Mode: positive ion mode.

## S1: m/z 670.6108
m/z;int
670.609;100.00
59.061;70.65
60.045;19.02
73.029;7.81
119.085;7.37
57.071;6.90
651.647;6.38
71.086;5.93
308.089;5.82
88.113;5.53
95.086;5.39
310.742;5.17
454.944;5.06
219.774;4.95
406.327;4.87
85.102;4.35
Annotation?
The ion is C42H81NNaO3+. This ion alone may not settle the call. It comes off at 11.6 min.

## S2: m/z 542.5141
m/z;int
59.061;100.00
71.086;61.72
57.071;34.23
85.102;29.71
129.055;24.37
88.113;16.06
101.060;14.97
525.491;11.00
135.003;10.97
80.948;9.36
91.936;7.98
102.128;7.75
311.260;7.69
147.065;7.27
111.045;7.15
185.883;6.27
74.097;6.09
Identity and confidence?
Neutral losses: NH3 to 525.491. Small ions: 102.128 C6H16N+, 88.113 C5H14N+, 85.102 C6H13+, 74.097 C4H12N+, 71.086 C5H11+, 59.061 C2H7N2+, 57.071 C4H9+. Formula: undetermined. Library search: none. It comes off at 15.0 min.

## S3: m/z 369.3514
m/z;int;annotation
369.351;100.00;precursor
147.117;45.02;C11H15+
88.113;44.51;
109.102;39.67;C8H13+
161.132;39.48;C12H17+
81.070;37.57;C6H9+
95.086;34.23;C7H11+
135.117;26.95;C10H15+
59.061;21.09;
89.116;19.58;
149.132;18.04;C11H17+
80.948;17.88;
121.101;16.33;C9H13+
93.070;16.10;C7H9+
175.148;15.77;C13H19+ (C14H26 lost)
69.070;15.64;C5H9+
83.086;15.64;C6H11+
123.117;15.41;C9H15+
97.101;15.12;C7H13+
90.977;14.36;
107.086;14.32;C8H11+
215.179;13.60;C16H23+ (C11H22 lost)
What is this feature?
[M+H-2H2O]+ of C27H48O2; a weak lead is 5-beta-cholestan-3-beta,6-beta-diol, CC(C)CCCC(C)C1CCC2C3CC(O)C4CC(O)CCC4(C)C3CCC12C or something close to it. Confidence 0.66. It comes off at 14.4 min.

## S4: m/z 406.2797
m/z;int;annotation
129.018;100.00;C5H5O4+
185.080;69.68;C9H13O4+
59.061;63.04;
259.154;38.01;C13H23O5+ (C7H17NO2 lost)
135.003;15.43;
300.014;8.62;
88.113;7.60;
160.211;7.15;
Annotation?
Tentative composition C20H40NO7+. The call may need more than this one scan. Confidence 0.72. It comes off at 11.5 min.
Ranked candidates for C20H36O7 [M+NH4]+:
- CCCCCCOC(=O)C(O)(CC(=O)OCCCC)CC(=O)OCCCC 0.14
- CCCCCCOC(=O)CC(O)(CC(=O)OCCCC)C(=O)OCCCC (in silico) 0.08
- none of these 0.78

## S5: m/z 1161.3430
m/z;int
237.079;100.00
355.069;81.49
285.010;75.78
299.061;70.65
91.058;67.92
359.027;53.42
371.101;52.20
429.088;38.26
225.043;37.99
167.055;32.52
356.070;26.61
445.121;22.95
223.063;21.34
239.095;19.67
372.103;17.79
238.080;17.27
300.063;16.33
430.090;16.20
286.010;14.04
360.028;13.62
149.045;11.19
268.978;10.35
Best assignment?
Likely siloxane background ion. Confidence 0.95. It comes off at 11.2 min.

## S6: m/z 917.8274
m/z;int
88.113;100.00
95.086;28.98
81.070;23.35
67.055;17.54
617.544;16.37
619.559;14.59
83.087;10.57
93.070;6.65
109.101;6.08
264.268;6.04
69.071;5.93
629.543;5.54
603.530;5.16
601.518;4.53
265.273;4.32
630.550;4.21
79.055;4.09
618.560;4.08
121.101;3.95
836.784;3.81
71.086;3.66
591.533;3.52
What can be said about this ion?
Small ions: 109.101 C8H13+, 95.086 C7H11+, 93.070 C7H9+, 88.113 C5H14N+, 83.087 C6H11+, 81.070 C6H9+, 69.071 C5H9+, 67.055 C5H7+. Formula: undetermined. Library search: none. It comes off at 13.4 min.

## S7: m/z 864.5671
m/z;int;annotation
184.073;100.00;
146.982;85.64;C2H5NaO4P+
796.582;84.77;
86.097;54.64;C5H12N+
797.581;24.05;
613.516;21.13;
125.000;12.71;
95.086;9.27;C7H11+
591.538;7.79;
71.086;5.73;C5H11+
71.073;5.65;
81.071;4.67;C6H9+
182.169;4.16;
Annotation?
Tentative composition C46H84NNaO10P+. This ion alone may not settle the call. Confidence 0.65. It comes off at 9.6 min.

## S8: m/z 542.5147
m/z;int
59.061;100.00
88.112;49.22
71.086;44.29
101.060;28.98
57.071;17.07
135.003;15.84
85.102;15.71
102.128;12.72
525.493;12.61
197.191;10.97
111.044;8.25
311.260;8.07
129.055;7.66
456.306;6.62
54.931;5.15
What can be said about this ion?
Small ions: 102.128 C6H16N+, 88.112 C5H14N+, 85.102 C6H13+, 71.086 C5H11+, 59.061 C2H7N2+, 57.071 C4H9+. Formula: undetermined. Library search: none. It comes off at 14.6 min.

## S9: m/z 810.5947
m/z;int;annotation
146.982;100.00;
184.073;95.80;C5H15NO4P+
810.598;77.15;precursor
86.097;65.48;C5H12N+
751.522;18.46;
627.531;15.84;
95.086;14.01;C7H11+
125.000;12.61;C2H6O4P+
605.551;10.06;C39H73O4+
81.070;9.95;C6H9+
71.086;8.78;C5H11+
71.074;8.33;
69.071;8.11;C5H9+
85.102;6.90;C6H13+
83.086;6.71;C6H11+
57.071;6.16;C4H9+
109.101;5.83;C8H13+
67.055;5.65;C5H7+
97.102;5.57;C7H13+
752.533;5.10;
60.082;3.53;
628.538;3.52;
Best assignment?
Tentative composition C46H85NO8P+. A better scan would help confirm this. Confidence 0.81. It comes off at 10.3 min.

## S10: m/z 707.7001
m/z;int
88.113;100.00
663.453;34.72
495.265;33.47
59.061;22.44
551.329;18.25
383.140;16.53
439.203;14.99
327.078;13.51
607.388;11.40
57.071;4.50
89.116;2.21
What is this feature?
Small ions: 88.113 C5H14N+, 59.061 C2H7N2+. Formula: undetermined. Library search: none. It comes off at 11.1 min.

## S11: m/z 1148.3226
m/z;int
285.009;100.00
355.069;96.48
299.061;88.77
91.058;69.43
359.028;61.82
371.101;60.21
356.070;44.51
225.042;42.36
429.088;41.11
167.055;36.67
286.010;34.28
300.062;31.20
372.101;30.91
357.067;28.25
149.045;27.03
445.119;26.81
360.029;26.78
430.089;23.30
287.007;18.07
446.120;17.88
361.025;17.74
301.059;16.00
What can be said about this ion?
Likely siloxane background ion. Confidence 0.95. It comes off at 10.7 min.

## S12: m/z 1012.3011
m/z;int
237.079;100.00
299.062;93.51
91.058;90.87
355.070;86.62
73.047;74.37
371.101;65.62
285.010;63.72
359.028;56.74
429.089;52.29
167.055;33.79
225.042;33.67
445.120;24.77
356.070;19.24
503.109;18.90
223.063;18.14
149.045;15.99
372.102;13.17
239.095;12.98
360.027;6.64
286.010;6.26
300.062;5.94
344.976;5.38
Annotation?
Likely siloxane background ion. Confidence 0.95. It comes off at 10.7 min.

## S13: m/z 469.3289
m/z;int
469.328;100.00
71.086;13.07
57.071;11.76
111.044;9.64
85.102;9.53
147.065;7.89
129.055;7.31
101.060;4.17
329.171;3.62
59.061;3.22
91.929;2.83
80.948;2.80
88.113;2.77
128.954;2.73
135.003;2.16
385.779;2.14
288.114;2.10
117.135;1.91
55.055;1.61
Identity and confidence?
Small ions: 88.113 C5H14N+, 85.102 C6H13+, 71.086 C5H11+, 59.061 C2H7N2+, 57.071 C4H9+, 55.055 C4H7+. Formula: undetermined. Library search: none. It comes off at 12.0 min.

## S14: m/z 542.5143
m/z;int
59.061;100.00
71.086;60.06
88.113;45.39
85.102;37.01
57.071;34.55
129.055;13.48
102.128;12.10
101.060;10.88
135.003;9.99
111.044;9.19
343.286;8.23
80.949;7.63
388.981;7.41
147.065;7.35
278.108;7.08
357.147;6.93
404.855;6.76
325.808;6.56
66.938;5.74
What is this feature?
Small ions: 102.128 C6H16N+, 88.113 C5H14N+, 85.102 C6H13+, 71.086 C5H11+, 59.061 C2H7N2+, 57.071 C4H9+. Formula: undetermined. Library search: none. It comes off at 14.1 min.

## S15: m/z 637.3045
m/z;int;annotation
637.304;100.00;precursor
581.242;93.75;C29H43O8P2+ (C4H8 lost)
337.023;63.23;
525.180;49.02;C25H35O8P2+ (C8H16 lost)
393.086;35.89;C15H23O8P2+
147.117;26.93;C11H15+
83.050;24.69;C5H7O+
57.071;23.55;C4H9+
582.246;20.01;
469.116;14.03;C21H27O8P2+ (C12H24 lost)
239.046;10.41;
526.182;9.37;
350.202;8.18;
338.027;5.51;
133.101;2.90;
175.015;2.86;
91.055;2.84;
295.108;2.54;
581.168;2.15;
227.046;2.15;
163.015;2.01;
88.113;1.99;
Annotation?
Tentative composition C33H51O8P2+. Confidence 0.77. It comes off at 10.4 min.

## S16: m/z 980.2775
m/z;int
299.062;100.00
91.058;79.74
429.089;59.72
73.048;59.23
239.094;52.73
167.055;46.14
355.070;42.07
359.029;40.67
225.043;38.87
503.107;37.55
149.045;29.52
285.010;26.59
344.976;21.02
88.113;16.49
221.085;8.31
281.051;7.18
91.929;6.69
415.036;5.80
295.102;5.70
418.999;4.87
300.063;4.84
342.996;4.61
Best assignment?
Likely siloxane background ion. Confidence 0.95. It comes off at 11.7 min.

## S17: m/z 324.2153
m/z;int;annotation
149.023;100.00;C8H5O3+ (C10H25NO lost)
205.086;15.82;
150.027;5.40;
Identity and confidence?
[M+NH4]+ of C18H26O4; a weak lead is 2-O-(3-methylbutyl) 1-O-pentyl benzene-1,2-dicarboxylate, CCCCCOC(=O)c1ccccc1C(=O)OCCC(C)C or something close to it. Likely class: Benzene and substituted derivatives. Confidence 0.51. It comes off at 12.9 min.

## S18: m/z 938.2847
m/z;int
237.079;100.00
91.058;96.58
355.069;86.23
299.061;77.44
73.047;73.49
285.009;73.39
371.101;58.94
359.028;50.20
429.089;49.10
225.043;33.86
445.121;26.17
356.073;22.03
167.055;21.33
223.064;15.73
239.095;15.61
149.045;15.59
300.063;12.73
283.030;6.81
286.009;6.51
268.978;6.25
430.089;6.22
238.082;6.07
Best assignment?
Likely siloxane background ion. Confidence 0.95. It comes off at 9.9 min.

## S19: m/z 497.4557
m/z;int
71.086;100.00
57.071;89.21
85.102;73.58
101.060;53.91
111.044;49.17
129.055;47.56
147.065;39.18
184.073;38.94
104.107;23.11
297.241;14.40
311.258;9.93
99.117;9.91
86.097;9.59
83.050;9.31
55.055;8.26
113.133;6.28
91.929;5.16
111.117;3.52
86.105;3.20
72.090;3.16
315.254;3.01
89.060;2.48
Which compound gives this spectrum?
Small ions: 113.133 C8H17+, 104.107 C5H14NO+, 99.117 C7H15+, 86.097 C5H12N+, 85.102 C6H13+, 71.086 C5H11+, 57.071 C4H9+, 55.055 C4H7+. Often a marker: 104.107 (choline); isomers are possible. Formula: undetermined. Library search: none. It comes off at 10.4 min.

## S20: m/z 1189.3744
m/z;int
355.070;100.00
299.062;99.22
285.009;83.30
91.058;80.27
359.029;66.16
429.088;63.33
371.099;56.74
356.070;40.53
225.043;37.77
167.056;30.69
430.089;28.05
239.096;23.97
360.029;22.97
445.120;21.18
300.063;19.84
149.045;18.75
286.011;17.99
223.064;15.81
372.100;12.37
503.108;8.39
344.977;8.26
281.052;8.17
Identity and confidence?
Likely siloxane background ion. Confidence 0.95. It comes off at 11.5 min.

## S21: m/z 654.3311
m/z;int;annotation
637.305;100.00;C33H51O8P2+ (NH3 lost)
581.242;87.60;C29H43O8P2+ (C4H11N lost)
525.180;46.17;C25H35O8P2+ (C8H19N lost)
337.023;41.67;
638.308;24.71;
393.086;23.95;C15H23O8P2+
582.245;19.31;
147.117;16.75;C11H15+
83.049;12.50;C5H7O+
469.117;10.94;C21H27O8P2+ (C12H27N lost)
57.070;9.62;C4H9+
526.184;7.63;
239.047;7.01;
175.015;2.65;
91.054;2.56;
394.087;2.55;
338.027;2.48;
141.069;2.34;
413.053;2.21;
163.014;2.09;
169.074;2.02;
Best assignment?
[M+NH4]+ of C33H50O8P2; best candidate, uncertain: CC(C)(C)c1ccc(OP2(=O)OCC3(CO2)COP(=O)(Oc2ccc(C(C)(C)C)cc2C(C)(C)C)OC3)c(C(C)(C)C)c1. Confidence 0.65. It comes off at 10.4 min.
Ranked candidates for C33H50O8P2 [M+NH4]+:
- CC(C)(C)c1ccc(OP2(=O)OCC3(CO2)COP(=O)(Oc2ccc(C(C)(C)C)cc2C(C)(C)C)OC3)c(C(C)(C)C)c1 0.65
- none of these 0.35

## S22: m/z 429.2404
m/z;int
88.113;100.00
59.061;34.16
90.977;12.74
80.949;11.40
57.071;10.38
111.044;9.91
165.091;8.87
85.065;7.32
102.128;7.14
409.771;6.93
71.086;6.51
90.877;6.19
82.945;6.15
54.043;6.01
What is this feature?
Small ions: 102.128 C6H16N+, 88.113 C5H14N+, 71.086 C5H11+, 59.061 C2H7N2+, 57.071 C4H9+. Formula: undetermined. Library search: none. It comes off at 13.9 min.

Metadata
Species: Homo sapiens
Extract: chloroform/methanol (2:1)
Material: plasma
Data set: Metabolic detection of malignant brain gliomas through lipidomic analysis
